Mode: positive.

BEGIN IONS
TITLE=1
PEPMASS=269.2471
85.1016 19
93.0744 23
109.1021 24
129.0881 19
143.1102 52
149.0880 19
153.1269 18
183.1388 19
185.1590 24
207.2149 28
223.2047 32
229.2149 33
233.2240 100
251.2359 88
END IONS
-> Ion C17H33O2+, likely [M+H]+ of C17H32O2; structure open. RT 366 s.

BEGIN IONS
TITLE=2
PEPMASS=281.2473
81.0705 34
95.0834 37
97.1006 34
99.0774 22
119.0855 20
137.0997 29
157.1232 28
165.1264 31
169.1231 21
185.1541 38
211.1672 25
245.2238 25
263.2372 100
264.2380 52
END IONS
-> The ion is C18H33O2+. RT 369 s.

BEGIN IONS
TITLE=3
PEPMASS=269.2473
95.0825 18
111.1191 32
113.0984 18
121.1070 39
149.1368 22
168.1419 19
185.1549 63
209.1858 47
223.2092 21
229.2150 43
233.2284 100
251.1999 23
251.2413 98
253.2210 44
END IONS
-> The ion is C17H33O2+. Some main peaks are unassigned, so the spectrum may be mixed. RT 369 s.

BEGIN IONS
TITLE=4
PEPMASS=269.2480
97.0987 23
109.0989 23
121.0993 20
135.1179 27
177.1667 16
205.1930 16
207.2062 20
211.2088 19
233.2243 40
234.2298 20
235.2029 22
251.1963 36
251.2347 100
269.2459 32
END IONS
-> Best ion formula, uncertain: C17H33O2+. Some main peaks are unassigned, so the spectrum may be mixed. RT 372 s.

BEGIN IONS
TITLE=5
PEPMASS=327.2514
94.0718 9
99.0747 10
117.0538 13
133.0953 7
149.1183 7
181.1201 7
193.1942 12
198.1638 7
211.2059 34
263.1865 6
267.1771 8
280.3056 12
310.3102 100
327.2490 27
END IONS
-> Best ion formula, uncertain: C19H35O4+. A better scan would help confirm this. Some main peaks are unassigned, so the spectrum may be mixed. RT 372 s.

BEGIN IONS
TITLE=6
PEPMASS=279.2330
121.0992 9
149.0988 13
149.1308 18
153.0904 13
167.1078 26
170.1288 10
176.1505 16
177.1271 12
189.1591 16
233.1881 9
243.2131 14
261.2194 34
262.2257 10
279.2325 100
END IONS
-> Best ion formula, uncertain: C18H31O2+. RT 373 s.

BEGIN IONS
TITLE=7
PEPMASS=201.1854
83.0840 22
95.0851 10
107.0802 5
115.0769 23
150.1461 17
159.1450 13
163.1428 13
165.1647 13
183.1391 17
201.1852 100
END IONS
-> The ion is C12H25O2+. A better scan would help confirm this. RT 373 s.

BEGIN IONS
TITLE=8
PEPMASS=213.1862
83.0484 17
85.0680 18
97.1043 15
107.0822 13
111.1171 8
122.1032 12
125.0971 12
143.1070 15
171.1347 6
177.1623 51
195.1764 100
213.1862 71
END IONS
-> The ion is C13H25O2+. A better scan would help confirm this. RT 374 s.

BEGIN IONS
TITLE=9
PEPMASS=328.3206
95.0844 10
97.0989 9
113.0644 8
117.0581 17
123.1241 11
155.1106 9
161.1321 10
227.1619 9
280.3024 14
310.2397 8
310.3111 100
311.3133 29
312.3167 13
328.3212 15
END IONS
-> Ion C20H42NO2+, likely [M+H]+ of C20H41NO2; structure open. (p = 0.83). RT 374 s.
Peak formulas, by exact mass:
- 95.0844 C7H11+
- 161.1321 C12H17+
- 310.3111 C20H40NO+ (loss of H2O)
- 328.3212 C20H42NO2+ (precursor)

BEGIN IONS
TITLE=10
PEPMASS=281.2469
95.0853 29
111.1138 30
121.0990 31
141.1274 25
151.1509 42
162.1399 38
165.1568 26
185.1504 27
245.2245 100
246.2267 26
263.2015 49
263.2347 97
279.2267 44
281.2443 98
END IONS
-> Precursor loses 2 H2O to 245.2245. Low-mass fragments fit 95.0853 C7H11+. RT 376 s.

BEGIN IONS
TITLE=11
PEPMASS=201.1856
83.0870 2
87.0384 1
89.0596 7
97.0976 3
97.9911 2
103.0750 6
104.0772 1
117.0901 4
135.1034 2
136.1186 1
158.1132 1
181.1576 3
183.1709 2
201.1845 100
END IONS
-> The ion is C12H25O2+. Class: Fatty Acyls. A better scan would help confirm this. (p = 0.98). RT 377 s.
Peak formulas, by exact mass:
- 103.0750 C5H11O2+ (loss of C7H14)
- 117.0901 C6H13O2+ (loss of C6H12)
- 201.1845 C12H25O2+ (precursor)

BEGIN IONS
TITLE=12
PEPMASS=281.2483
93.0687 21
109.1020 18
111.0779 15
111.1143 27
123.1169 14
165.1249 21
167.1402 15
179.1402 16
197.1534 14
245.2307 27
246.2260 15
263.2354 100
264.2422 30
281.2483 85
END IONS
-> The ion is C18H33O2+. RT 377 s.

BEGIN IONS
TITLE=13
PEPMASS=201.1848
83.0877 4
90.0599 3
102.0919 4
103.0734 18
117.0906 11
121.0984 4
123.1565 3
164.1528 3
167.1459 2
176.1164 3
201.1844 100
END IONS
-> Best ion formula, uncertain: C12H25O2+. RT 380 s.

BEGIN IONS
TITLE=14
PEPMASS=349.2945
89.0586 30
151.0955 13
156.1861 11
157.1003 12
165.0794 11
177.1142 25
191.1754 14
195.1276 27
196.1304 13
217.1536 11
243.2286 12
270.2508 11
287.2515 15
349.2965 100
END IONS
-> The ion is C19H41O5+. A better scan would help confirm this. RT 381 s.

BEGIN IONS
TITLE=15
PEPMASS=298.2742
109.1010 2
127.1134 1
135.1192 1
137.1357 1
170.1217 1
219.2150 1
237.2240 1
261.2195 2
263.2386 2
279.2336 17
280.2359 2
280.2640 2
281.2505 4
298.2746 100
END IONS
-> Ion C18H36NO2+, likely [M+H]+ of C18H35NO2; structure open. RT 382 s.

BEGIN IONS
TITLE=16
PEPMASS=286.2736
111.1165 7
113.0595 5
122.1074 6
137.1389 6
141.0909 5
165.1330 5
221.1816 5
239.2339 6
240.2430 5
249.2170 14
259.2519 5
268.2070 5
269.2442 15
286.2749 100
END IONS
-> Best ion formula, uncertain: C17H36NO2+. RT 383 s.

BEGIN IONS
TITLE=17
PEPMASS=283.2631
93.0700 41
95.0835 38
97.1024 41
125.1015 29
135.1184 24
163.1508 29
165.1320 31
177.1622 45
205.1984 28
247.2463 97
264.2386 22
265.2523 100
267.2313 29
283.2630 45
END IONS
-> The ion is C18H35O2+. Some main peaks are unassigned, so the spectrum may be mixed. RT 384 s.

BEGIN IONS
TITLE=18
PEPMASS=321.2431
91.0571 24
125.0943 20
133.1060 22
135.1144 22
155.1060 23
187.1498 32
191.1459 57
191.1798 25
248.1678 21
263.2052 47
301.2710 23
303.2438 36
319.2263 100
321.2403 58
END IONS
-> The ion is C20H33O3+. A better scan would help confirm this. RT 385 s.

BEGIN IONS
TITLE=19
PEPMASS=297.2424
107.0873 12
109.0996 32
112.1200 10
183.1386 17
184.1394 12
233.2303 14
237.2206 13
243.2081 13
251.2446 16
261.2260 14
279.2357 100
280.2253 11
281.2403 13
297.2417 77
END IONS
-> The ion is C18H33O3+. RT 387 s.

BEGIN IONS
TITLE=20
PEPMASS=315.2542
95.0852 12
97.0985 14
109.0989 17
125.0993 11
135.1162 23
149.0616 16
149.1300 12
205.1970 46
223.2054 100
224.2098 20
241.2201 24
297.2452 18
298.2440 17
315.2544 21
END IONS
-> The ion is C18H35O4+. A better scan would help confirm this. RT 387 s.

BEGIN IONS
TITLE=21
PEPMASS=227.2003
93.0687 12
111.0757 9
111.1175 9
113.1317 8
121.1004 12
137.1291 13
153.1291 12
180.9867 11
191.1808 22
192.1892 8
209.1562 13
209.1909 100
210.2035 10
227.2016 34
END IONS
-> Ion C14H27O2+, likely [M+H]+ of C14H26O2; structure open. (p = 0.90). RT 389 s.
Peak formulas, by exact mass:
- 93.0687 C7H9+
- 111.1175 C8H15+
- 113.1317 C8H17+
- 121.1004 C9H13+
- 209.1909 C14H25O+ (loss of H2O)
- 227.2016 C14H27O2+ (precursor)

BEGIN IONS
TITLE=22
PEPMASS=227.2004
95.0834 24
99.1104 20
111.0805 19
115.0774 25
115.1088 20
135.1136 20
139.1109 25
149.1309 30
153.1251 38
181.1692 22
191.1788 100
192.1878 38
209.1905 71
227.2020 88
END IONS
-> Ion C14H27O2+, likely [M+H]+ of C14H26O2; structure open. RT 390 s.

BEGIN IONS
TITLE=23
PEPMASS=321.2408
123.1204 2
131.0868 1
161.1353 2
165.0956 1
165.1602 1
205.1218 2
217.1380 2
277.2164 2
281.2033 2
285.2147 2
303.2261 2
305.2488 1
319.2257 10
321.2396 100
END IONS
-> Best ion formula, uncertain: C18H34NaO3+. This ion alone may not settle the call. RT 390 s.

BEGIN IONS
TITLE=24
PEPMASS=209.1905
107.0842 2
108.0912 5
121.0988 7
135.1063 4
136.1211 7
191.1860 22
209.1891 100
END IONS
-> The ion is C14H25O+. A better scan would help confirm this. RT 391 s.

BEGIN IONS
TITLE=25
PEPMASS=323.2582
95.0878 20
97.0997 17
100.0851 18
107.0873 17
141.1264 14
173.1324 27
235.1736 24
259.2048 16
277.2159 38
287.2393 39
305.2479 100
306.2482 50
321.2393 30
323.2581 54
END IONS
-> The ion is C20H35O3+. RT 396 s.

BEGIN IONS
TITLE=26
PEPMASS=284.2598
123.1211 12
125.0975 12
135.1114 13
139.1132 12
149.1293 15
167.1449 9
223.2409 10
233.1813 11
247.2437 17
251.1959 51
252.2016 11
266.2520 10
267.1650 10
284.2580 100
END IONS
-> Best ion formula, uncertain: C17H34NO2+. A better scan would help confirm this. RT 397 s.

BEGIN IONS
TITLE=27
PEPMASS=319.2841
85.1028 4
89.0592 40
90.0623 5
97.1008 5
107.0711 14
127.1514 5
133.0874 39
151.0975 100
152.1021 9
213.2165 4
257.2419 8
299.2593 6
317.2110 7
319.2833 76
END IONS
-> Ion C18H39O4+, likely [M+H]+ of C18H38O4; structure open. A better scan would help confirm this. (p = 0.74). RT 403 s.
Peak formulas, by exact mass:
- 97.1008 C7H13+
- 107.0711 C4H11O3+
- 151.0975 C6H15O4+
- 319.2833 C18H39O4+ (precursor)

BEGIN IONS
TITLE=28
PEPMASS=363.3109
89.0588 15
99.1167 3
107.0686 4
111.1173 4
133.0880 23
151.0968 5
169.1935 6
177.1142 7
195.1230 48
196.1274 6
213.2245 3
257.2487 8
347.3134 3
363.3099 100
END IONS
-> [M+H]+ of C20H42O5; a weak lead is 3,6,9,12-Tetraoxatetracosan-1-ol, CCCCCCCCCCCCOCCOCCOCCOCCO or something close to it. Class: Organooxygen compounds. (p = 0.57). RT 404 s.
Peak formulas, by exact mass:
- 99.1167 C7H15+
- 111.1173 C8H15+
- 151.0968 C6H15O4+
- 169.1935 C12H25+
- 195.1230 C8H19O5+
- 257.2487 C16H33O2+
- 363.3099 C20H43O5+ (precursor)
Ranked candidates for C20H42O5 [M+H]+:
- 3,6,9,12-Tetraoxatetracosan-1-ol, CCCCCCCCCCCCOCCOCCOCCOCCO: 40%
- other: 60%

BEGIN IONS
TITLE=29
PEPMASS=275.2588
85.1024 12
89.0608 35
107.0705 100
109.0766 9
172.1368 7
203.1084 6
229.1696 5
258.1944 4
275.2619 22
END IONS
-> [M+H]+ of C16H34O3; probably 2-(2-dodecoxyethoxy)ethanol, CCCCCCCCCCCCOCCOCCO or a near isomer. Class: Organooxygen compounds. (p = 0.73). RT 404 s.
Peak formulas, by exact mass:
- 85.1024 C6H13+
- 107.0705 C4H11O3+
Ranked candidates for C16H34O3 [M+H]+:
- 2-(2-dodecoxyethoxy)ethanol, CCCCCCCCCCCCOCCOCCO: 73%
- other: 27%

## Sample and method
Sample origin: Homo sapiens
Instrument: maXis
Preparation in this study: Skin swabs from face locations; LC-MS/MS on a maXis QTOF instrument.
Treatment: Colgate facial cleanser
Material: facial skin swab
Time: day 14, 24 hours after use
Data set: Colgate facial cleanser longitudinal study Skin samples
